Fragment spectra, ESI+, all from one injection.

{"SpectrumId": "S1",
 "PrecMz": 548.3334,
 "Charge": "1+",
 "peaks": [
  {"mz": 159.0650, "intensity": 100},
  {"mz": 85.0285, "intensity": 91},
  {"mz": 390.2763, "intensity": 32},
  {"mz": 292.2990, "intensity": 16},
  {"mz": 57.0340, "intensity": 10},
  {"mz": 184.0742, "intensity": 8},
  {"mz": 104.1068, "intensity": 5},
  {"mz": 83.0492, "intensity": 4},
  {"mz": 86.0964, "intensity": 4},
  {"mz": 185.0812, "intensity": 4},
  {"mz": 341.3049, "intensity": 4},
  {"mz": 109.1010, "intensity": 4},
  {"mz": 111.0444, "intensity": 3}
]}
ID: Tentatively the lipid PE O-22:3;O (C27H50NO8P, [M+H]+). (p = 0.53). Elutes at 6.8 min.
Annotated peaks: 390.2763 C20H41NO4P+ | 292.2990 C20H38N+ | 159.0650 C7H11O4+ | 104.1068 C5H14NO+ | 85.0285 C4H5O2+ | 83.0492 C5H7O+ | 57.0340 C3H5O+

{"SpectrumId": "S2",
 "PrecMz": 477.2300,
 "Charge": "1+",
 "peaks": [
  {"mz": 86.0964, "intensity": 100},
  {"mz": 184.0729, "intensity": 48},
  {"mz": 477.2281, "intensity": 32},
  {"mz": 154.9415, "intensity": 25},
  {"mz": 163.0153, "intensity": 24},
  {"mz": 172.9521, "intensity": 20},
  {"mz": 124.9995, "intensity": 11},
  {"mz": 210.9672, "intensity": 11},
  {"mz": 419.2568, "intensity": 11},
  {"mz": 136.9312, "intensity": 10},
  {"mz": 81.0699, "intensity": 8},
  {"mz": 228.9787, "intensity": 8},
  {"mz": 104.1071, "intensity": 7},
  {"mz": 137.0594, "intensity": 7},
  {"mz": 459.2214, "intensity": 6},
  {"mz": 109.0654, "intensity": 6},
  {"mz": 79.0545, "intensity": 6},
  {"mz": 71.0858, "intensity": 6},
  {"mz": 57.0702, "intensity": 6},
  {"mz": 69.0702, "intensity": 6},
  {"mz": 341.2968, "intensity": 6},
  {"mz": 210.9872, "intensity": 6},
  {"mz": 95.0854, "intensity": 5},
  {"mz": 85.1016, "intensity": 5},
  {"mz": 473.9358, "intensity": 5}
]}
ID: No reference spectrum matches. No formula scored well. Small ions: 109.0654 C7H9O+, 104.1071 C5H14NO+, 95.0854 C7H11+, 86.0964 C5H12N+, 85.1016 C6H13+, 81.0699 C6H9+, 79.0545 C6H7+, 71.0858 C5H11+, 69.0702 C5H9+, 57.0702 C4H9+. Elutes at 6.8 min.

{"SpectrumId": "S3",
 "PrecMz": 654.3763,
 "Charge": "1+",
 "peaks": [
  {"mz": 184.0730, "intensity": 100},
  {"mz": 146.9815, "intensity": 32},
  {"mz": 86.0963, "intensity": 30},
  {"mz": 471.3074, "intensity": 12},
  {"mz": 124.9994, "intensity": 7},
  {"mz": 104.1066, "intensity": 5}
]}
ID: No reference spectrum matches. No formula scored well. Small ions: 104.1066 C5H14NO+, 86.0963 C5H12N+. Elutes at 6.8 min.

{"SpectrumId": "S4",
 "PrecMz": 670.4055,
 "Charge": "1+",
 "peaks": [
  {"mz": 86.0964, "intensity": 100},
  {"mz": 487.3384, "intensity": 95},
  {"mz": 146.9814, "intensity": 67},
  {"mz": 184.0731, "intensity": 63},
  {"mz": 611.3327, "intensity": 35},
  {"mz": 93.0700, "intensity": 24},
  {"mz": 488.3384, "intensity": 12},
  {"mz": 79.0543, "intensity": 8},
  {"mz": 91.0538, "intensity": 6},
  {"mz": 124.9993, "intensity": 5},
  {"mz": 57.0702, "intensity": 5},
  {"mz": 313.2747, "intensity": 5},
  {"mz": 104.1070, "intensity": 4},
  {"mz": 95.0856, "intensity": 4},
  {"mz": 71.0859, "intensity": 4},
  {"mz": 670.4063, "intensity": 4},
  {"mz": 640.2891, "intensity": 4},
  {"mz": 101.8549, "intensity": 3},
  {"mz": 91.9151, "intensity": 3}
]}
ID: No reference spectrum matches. No formula scored well. Precursor loses C3H9N to 611.3327. Small ions: 93.0700 C7H9+, 91.0538 C7H7+, 86.0964 C5H12N+, 79.0543 C6H7+. Elutes at 6.8 min.

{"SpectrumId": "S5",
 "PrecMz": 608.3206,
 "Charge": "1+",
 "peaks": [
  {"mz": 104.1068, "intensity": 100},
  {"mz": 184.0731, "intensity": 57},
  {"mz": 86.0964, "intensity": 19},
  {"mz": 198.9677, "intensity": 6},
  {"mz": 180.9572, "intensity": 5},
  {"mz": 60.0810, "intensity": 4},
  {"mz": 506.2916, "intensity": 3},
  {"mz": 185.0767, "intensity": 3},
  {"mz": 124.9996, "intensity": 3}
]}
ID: Ion formula probably C28H51NO11P+. This scan alone may not settle the call. (p = 0.72). Elutes at 6.9 min.
Annotated peaks: 184.0731 C5H15NO4P+ | 104.1068 C5H14NO+ | 86.0964 C5H12N+
Possible structures for C28H50NO11P [M+H]+ (probability): 2-(prostaglandin G2)-glycero-3-phosphocholine, CCCCCC(C=CC1C2CC(OO2)C1CC=CCCCC(=O)OC(CO)COP(=O)([O-])OCC[N+](C)(C)C)OO: 23% | CCCCCC(O)C=CC1C(O)CC(O)C1CC=CCC(=O)OCC(COP(=O)([O-])OCC[N+](C)(C)C)OC(C)=O: 5% | CCCCCC(O)C=CC1C(O)CC(O)C1CC=CCC(=O)OC(COC(C)=O)COP(=O)([O-])OCC[N+](C)(C)C: 3% | not listed: 69%

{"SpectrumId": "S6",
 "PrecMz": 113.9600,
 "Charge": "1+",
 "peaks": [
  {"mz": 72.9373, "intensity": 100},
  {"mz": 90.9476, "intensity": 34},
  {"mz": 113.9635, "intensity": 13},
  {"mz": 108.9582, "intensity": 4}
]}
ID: Reads as inorganic or metal-containing ion. (p = 0.80). Elutes at 6.9 min.

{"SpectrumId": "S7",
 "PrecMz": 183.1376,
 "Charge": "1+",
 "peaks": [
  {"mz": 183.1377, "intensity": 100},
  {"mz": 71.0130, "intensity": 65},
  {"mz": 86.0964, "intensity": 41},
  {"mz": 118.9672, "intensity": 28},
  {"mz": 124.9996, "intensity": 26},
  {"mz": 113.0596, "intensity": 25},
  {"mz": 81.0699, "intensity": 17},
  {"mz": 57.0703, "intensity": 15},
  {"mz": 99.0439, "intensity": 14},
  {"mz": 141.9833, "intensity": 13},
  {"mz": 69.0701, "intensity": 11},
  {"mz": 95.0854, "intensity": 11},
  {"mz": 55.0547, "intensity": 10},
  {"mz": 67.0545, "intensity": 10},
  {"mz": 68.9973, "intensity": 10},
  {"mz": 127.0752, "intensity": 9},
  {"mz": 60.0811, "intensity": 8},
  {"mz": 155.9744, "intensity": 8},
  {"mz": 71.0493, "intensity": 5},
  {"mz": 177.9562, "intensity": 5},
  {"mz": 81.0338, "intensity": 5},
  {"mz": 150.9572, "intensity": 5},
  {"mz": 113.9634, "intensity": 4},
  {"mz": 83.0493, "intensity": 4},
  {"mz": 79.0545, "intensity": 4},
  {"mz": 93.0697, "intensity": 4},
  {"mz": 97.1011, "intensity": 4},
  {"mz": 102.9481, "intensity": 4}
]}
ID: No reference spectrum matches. No formula scored well. Precursor loses C4H8 to 127.0752. Small ions: 127.0752 C7H11O2+, 113.0596 C6H9O2+, 99.0439 C5H7O2+, 97.1011 C7H13+, 95.0854 C7H11+, 93.0697 C7H9+, 83.0493 C5H7O+, 81.0699 C6H9+, 81.0338 C5H5O+, 79.0545 C6H7+, 71.0493 C4H7O+, 71.0130 C3H3O2+, 69.0701 C5H9+, 67.0545 C5H7+, 60.0811 C3H10N+, 57.0703 C4H9+, 55.0547 C4H7+. Elutes at 6.9 min.

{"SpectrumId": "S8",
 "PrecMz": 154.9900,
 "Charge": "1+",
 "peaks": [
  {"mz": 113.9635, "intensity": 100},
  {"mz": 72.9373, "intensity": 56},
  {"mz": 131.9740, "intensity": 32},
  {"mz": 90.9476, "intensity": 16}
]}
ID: Reads as inorganic or metal-containing ion. (p = 0.80). Elutes at 6.9 min.

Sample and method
Organism: Mus musculus
Mass spectrometer: Q Exactive
Preparation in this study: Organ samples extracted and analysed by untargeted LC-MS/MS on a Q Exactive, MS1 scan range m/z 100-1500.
Run details: material: heart; sex: female
Study: ABX 3D Mouse Plates 22-28
MassIVE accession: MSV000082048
